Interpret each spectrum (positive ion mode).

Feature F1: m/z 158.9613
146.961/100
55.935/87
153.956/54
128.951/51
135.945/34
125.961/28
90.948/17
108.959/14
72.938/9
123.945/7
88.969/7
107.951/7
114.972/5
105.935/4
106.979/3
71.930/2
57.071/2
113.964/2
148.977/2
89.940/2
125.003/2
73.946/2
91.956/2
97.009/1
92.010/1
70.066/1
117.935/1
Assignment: Likely inorganic or metal-containing ion. (p = 0.80). RT 10.7 min.

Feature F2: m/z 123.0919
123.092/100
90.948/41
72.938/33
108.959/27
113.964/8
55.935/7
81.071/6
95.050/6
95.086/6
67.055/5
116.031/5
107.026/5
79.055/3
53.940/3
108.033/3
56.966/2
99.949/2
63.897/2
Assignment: Ion formula probably C7H11N2+. The call may need more than this one scan. Some main peaks are unassigned, so the spectrum may be mixed. RT 10.8 min.

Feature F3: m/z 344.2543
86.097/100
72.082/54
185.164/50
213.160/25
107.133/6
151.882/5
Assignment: [M+H]+ of C17H33N3O4; a weak lead is Val-Leu-Ile, CCC(C)C(NC(=O)C(CC(C)C)NC(=O)C(N)C(C)C)C(=O)O or something close to it. Likely class: Polypeptides. (p = 0.52). RT 10.9 min.
Peak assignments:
m/z 213.160 C11H21N2O2+ (C6H13NO2 lost)
m/z 185.164 C10H21N2O+ (C7H13NO3 lost)
m/z 86.097 C5H12N+
m/z 72.082 C4H10N+
Possible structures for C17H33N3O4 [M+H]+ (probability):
Val-Ile-Ile, CCC(C)C(NC(=O)C(NC(=O)C(N)C(C)C)C(C)CC)C(=O)O 6%
Val-Ile-Leu, CCC(C)C(NC(=O)C(N)C(C)C)C(=O)NC(CC(C)C)C(=O)O 4%
Val-Leu-Ile, CCC(C)C(NC(=O)C(CC(C)C)NC(=O)C(N)C(C)C)C(=O)O 3%
something else 87%

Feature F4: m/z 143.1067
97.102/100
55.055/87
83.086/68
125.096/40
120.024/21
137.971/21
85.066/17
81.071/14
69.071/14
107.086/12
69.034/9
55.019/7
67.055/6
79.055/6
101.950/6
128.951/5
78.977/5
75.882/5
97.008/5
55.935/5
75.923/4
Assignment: Tentatively gamma-Octanolactone, CCCCC1CCC(=O)O1 (C8H14O2, [M+H]+). (p = 0.51). RT 11.0 min.
Peak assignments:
m/z 125.096 C8H13O+ (H2O lost)
m/z 107.086 C8H11+ (2 H2O lost)
m/z 97.102 C7H13+ (CH2O2 lost)
m/z 85.066 C5H9O+ (C3H6O lost)
m/z 83.086 C6H11+ (C2H4O2 lost)
m/z 81.071 C6H9+ (C2H6O2 lost)
m/z 79.055 C6H7+ (C2H8O2 lost)
m/z 69.071 C5H9+ (C3H6O2 lost)
m/z 69.034 C4H5O+ (C4H10O lost)
m/z 67.055 C5H7+ (C3H8O2 lost)
m/z 55.055 C4H7+ (C4H8O2 lost)
m/z 55.019 C3H3O+ (C5H12O lost)
Possible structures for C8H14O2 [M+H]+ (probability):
gamma-Octanolactone, CCCCC1CCC(=O)O1 51%
CCCC1CCCC(=O)O1 17%
something else 32%

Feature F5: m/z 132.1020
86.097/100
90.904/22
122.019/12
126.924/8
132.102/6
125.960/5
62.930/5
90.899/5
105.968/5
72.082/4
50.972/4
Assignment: [M+H]+ of C6H13NO2; a weak lead is Leucine, CC(C)CC(N)C(=O)O or something close to it. (p = 0.55). RT 11.0 min.
Peak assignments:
m/z 132.102 precursor
m/z 86.097 C5H12N+ (CH2O2 lost)
m/z 72.082 C4H10N+ (C2H4O2 lost)
Possible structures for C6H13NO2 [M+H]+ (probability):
Leucine, CC(C)CC(N)C(=O)O 55%
Isoleucine, CCC(C)C(N)C(=O)O 10%
something else 35%

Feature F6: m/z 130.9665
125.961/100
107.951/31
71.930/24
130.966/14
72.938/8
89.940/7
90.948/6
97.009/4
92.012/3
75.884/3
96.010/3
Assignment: Likely inorganic or metal-containing ion. (p = 0.80). RT 11.0 min.

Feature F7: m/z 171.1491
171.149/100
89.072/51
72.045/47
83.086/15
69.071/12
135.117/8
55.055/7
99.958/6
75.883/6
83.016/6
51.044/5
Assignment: Likely formula C9H18N2O ([M+H]+, ion C9H19N2O+). (p = 0.87). RT 11.0 min.
Peak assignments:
m/z 171.149 precursor
m/z 89.072 C3H9N2O+ (C6H10 lost)
m/z 83.086 C6H11+ (C3H8N2O lost)
m/z 72.045 C3H6NO+ (C6H13N lost)
m/z 69.071 C5H9+ (C4H10N2O lost)
m/z 55.055 C4H7+ (C5H12N2O lost)
Possible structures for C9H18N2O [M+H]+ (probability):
3-Cyclohexyl-1,1-dimethylurea, CN(C)C(=O)NC1CCCCC1 27%
something else 73%

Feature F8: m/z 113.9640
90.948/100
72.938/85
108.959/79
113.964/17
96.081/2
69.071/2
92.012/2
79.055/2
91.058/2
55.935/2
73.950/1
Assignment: Likely iron adduct ion: FeC2H4NO+. (p = 0.97). RT 11.1 min.

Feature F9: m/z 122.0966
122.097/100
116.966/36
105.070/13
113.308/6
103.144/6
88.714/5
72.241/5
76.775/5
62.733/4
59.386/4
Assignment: Ion formula probably C8H12N+. RT 11.1 min.

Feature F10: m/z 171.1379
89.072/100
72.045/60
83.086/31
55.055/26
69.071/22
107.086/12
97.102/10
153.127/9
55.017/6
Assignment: Likely formula C10H18O2 ([M+H]+, ion C10H19O2+). RT 11.1 min.

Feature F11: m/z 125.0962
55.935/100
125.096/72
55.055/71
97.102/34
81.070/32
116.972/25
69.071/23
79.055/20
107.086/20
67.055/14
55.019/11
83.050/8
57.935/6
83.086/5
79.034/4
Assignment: The ion is C8H13O+. (p = 0.95). RT 11.1 min.
Peak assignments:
m/z 125.096 precursor
m/z 107.086 C8H11+ (H2O lost)
m/z 97.102 C7H13+ (CO lost)
m/z 83.086 C6H11+ (C2H2O lost)
m/z 83.050 C5H7O+ (C3H6 lost)
m/z 81.070 C6H9+ (C2H4O lost)
m/z 79.055 C6H7+ (C2H6O lost)
m/z 69.071 C5H9+ (C3H4O lost)
m/z 67.055 C5H7+ (C3H6O lost)
m/z 55.055 C4H7+ (C4H6O lost)
m/z 55.019 C3H3O+ (C5H10 lost)

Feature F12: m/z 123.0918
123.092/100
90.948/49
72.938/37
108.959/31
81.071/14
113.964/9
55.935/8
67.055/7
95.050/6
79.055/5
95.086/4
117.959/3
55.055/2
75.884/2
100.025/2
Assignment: Ion formula probably C7H11N2+. The call may need more than this one scan. Some main peaks are unassigned, so the spectrum may be mixed. RT 11.1 min.

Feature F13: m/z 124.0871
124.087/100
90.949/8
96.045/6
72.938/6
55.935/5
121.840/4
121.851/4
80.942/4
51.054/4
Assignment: Ion formula probably C6H10N3+. A better scan would help confirm this. RT 11.1 min.

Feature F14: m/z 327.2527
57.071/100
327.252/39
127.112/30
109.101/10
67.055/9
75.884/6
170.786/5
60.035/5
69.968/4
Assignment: Ion formula probably C19H35O4+. RT 11.2 min.
Peak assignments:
m/z 327.252 precursor
m/z 127.112 C8H15O+
m/z 109.101 C8H13+
m/z 67.055 C5H7+
m/z 57.071 C4H9+

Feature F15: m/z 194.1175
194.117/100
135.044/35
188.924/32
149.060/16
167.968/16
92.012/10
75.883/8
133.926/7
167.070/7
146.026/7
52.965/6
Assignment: The ion is C11H16NO2+. A better scan would help confirm this. RT 11.2 min.

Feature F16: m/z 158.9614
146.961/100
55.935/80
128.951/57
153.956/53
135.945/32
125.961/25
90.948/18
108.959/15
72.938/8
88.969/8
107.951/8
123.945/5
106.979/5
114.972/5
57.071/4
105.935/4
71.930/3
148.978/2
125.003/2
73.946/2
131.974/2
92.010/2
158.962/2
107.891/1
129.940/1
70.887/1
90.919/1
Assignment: Likely inorganic or metal-containing ion. (p = 0.80). RT 11.3 min.

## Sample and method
Instrument: Q Exactive
Method: iterative inclusion list acquisition
Material: sewage sludge
Title: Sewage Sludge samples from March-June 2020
